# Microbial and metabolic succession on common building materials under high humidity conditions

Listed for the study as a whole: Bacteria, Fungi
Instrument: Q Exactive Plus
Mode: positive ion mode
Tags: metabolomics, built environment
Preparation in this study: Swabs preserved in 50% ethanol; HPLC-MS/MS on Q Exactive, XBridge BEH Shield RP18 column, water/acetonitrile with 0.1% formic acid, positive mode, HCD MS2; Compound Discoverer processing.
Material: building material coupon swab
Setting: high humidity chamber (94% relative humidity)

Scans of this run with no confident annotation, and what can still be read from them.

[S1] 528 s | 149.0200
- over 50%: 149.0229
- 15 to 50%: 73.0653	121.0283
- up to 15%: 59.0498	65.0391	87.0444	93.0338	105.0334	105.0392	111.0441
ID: The ion is C8H5O3+.

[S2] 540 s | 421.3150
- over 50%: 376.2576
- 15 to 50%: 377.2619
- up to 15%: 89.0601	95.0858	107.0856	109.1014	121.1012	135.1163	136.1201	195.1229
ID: Precursor loses C2H7N to 376.2576. Small ions: 135.1163 C10H15+. Ranked ion formulas (unconfirmed): C23H41N4O3+ (score 0.14, explains 81%). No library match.

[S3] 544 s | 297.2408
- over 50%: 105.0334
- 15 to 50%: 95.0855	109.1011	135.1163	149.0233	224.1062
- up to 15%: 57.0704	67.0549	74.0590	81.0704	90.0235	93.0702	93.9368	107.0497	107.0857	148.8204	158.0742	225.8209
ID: Likely formula C18H32O3 ([M+H]+, ion C18H33O3+).
Fragment ions: 135.1163 C10H15+ | 109.1011 C8H13+ | 107.0857 C8H11+ | 107.0497 C7H7O+ | 105.0334 C7H5O+ | 95.0855 C7H11+ | 93.0702 C7H9+ | 81.0704 C6H9+ | 67.0549 C5H7+ | 57.0704 C4H9+

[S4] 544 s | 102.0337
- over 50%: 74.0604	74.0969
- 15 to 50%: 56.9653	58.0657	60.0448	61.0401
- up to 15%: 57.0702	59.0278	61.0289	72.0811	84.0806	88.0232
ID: No confident formula. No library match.

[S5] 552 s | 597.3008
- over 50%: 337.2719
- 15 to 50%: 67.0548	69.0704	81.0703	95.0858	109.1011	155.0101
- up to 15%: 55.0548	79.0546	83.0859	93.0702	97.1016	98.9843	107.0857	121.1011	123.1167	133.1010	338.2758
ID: Probably LPI 18:2, C27H49O12P, as [M+H]+.
Fragment ions: 337.2719 C21H37O3+ | 155.0101 C3H8O5P+ | 133.1010 C10H13+ | 123.1167 C9H15+ | 121.1011 C9H13+ | 109.1011 C8H13+ | 107.0857 C8H11+ | 98.9843 H4O4P+ | 97.1016 C7H13+ | 95.0858 C7H11+ | 93.0702 C7H9+ | 83.0859 C6H11+ | 81.0703 C6H9+ | 79.0546 C6H7+ | 69.0704 C5H9+ | 67.0548 C5H7+ | 55.0548 C4H7+

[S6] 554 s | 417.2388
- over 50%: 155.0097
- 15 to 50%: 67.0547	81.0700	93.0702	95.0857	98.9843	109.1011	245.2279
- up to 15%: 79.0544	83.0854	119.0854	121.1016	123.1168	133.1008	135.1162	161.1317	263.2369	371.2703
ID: Best ion formula, uncertain: C21H38O6P+.
Chance of each structure for C21H37O6P [M+H]+: CPA(18:2(9Z,12Z)/0:0), CCCCCC=CCC=CCCCCCCCC(=O)OCC1COP(=O)(O)O1 (0.43) | not listed (0.57)
Fragment ions: 263.2369 C18H31O+ | 161.1317 C12H17+ | 155.0097 C3H8O5P+ | 135.1162 C10H15+ | 133.1008 C10H13+ | 123.1168 C9H15+ | 121.1016 C9H13+ | 119.0854 C9H11+ | 109.1011 C8H13+ | 98.9843 H4O4P+ | 95.0857 C7H11+ | 93.0702 C7H9+ | 83.0854 C6H11+ | 81.0700 C6H9+ | 79.0544 C6H7+ | 67.0547 C5H7+

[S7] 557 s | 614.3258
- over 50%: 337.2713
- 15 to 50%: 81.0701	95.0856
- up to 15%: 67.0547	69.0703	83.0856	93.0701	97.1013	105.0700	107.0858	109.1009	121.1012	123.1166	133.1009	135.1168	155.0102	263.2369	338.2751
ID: Probably LPI 18:2, C27H49O12P, as [M+NH4]+.
Fragment ions: 337.2713 C21H37O3+ | 263.2369 C18H31O+ | 155.0102 C3H8O5P+ | 135.1168 C10H15+ | 109.1009 C8H13+ | 107.0858 C8H11+ | 95.0856 C7H11+ | 93.0701 C7H9+ | 83.0856 C6H11+ | 81.0701 C6H9+ | 69.0703 C5H9+ | 67.0547 C5H7+

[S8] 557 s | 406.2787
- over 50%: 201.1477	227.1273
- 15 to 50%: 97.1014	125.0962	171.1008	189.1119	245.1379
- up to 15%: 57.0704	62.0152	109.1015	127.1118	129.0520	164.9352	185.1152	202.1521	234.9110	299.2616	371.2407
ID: Best ion formula, uncertain: C20H40NO7+.
Fragment ions: 371.2407 C20H35O6+ | 245.1379 C12H21O5+ | 201.1477 C11H21O3+ | 189.1119 C9H17O4+ | 171.1008 C9H15O3+ | 127.1118 C8H15O+ | 125.0962 C8H13O+ | 109.1015 C8H13+ | 97.1014 C7H13+ | 57.0704 C4H9+

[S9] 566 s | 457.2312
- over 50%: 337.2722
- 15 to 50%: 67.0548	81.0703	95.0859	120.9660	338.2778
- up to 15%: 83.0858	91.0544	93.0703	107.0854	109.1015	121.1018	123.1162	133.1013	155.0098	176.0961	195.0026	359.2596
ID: Probably LPA 18:2, C21H39O7P, as [M+Na]+.
Fragment ions: 337.2722 C19H38NaO3+ | 195.0026 C3H9NaO6P+ | 133.1013 C10H13+ | 123.1162 C9H15+ | 109.1015 C8H13+ | 107.0854 C8H11+ | 95.0859 C7H11+ | 93.0703 C7H9+ | 91.0544 C7H7+ | 83.0858 C6H11+ | 81.0703 C6H9+ | 67.0548 C5H7+

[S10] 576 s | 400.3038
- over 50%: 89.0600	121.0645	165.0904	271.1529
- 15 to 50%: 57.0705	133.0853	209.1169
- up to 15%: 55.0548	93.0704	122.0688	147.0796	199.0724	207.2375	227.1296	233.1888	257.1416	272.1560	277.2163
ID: [M+NH4]+ of C22H38O5, probably Triton X-45(n=4), CC(C)(C)CC(C)(C)c1ccc(OCCOCCOCCOCCO)cc1. Class: Benzene and substituted derivatives.
Chance of each structure for C22H38O5 [M+NH4]+: Triton X-45(n=4), CC(C)(C)CC(C)(C)c1ccc(OCCOCCOCCOCCO)cc1 (0.78) | not listed (0.22)
Fragment ions: 271.1529 C14H23O5+ | 209.1169 C12H17O3+ | 165.0904 C10H13O2+ | 147.0796 C10H11O+ | 121.0645 C8H9O+ | 93.0704 C7H9+ | 57.0705 C4H9+ | 55.0548 C4H7+

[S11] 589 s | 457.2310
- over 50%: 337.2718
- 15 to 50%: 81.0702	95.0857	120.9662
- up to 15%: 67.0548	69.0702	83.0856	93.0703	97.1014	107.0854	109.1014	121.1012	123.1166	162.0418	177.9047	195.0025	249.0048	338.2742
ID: Probably LPA 18:2, C21H39O7P, as [M+Na]+.
Fragment ions: 337.2718 C19H38NaO3+ | 195.0025 C3H9NaO6P+ | 123.1166 C9H15+ | 121.1012 C9H13+ | 109.1014 C8H13+ | 107.0854 C8H11+ | 97.1014 C7H13+ | 95.0857 C7H11+ | 93.0703 C7H9+ | 83.0856 C6H11+ | 81.0702 C6H9+ | 69.0702 C5H9+ | 67.0548 C5H7+

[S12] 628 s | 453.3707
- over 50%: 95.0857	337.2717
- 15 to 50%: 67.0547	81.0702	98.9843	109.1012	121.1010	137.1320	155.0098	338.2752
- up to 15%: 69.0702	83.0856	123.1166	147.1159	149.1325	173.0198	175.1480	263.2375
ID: Best ion formula, uncertain: C31H49O2+.
Fragment ions: 263.2375 C18H31O+ | 175.1480 C13H19+ | 149.1325 C11H17+ | 147.1159 C11H15+ | 137.1320 C10H17+ | 123.1166 C9H15+ | 121.1010 C9H13+ | 109.1012 C8H13+ | 95.0857 C7H11+ | 83.0856 C6H11+ | 81.0702 C6H9+ | 69.0702 C5H9+ | 67.0547 C5H7+

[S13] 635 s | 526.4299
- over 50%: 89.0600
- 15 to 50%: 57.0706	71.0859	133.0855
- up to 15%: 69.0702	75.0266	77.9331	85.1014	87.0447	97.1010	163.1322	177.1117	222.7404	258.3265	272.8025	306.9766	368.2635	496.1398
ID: Tentatively CCCCCCCCCCCCCOCCOCCOCCOCCOCCOCCOCCO or a related isomer (C27H56O8, [M+NH4]+). Class: Organooxygen compounds.
Chance of each structure for C27H56O8 [M+NH4]+: CCCCCCCCCCCCCOCCOCCOCCOCCOCCOCCOCCO (0.69) | CC(C)CCCCCCCCCCOCCOCCOCCOCCOCCOCCOCCO (0.04) | not listed (0.27)
Fragment ions: 85.1014 C6H13+ | 71.0859 C5H11+ | 57.0706 C4H9+

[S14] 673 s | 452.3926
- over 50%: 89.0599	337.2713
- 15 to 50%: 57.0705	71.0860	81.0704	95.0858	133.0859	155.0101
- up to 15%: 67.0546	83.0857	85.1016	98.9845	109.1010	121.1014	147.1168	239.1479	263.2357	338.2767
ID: Best ion formula, uncertain: C24H54NO6+.
Chance of each structure for C24H50O6 [M+NH4]+: CCCCCCCCCCCCCCOCCOCCOCCOCCOCCO (0.38) | CCCCCCCCCCOCCOCCOCCOCCOCCOCCCC (0.05) | not listed (0.57)
Fragment ions: 239.1479 C10H23O6+ | 147.1168 C11H15+ | 121.1014 C9H13+ | 109.1010 C8H13+ | 95.0858 C7H11+ | 85.1016 C6H13+ | 83.0857 C6H11+ | 81.0704 C6H9+ | 71.0860 C5H11+ | 67.0546 C5H7+ | 57.0705 C4H9+

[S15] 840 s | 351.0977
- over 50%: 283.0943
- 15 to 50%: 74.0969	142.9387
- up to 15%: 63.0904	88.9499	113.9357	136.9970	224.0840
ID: Best ion formula, uncertain: C19H20KO4+. This ion alone may not settle the call.
Fragment ions: 283.0943 C17H15O4+

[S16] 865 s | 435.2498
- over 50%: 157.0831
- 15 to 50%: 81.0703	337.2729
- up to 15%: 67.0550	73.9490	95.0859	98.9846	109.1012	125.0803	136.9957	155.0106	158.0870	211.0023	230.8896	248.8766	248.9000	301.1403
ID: Best ion formula, uncertain: C21H40O7P+. This ion alone may not settle the call. Much of the strong signal is not assigned to this ion.
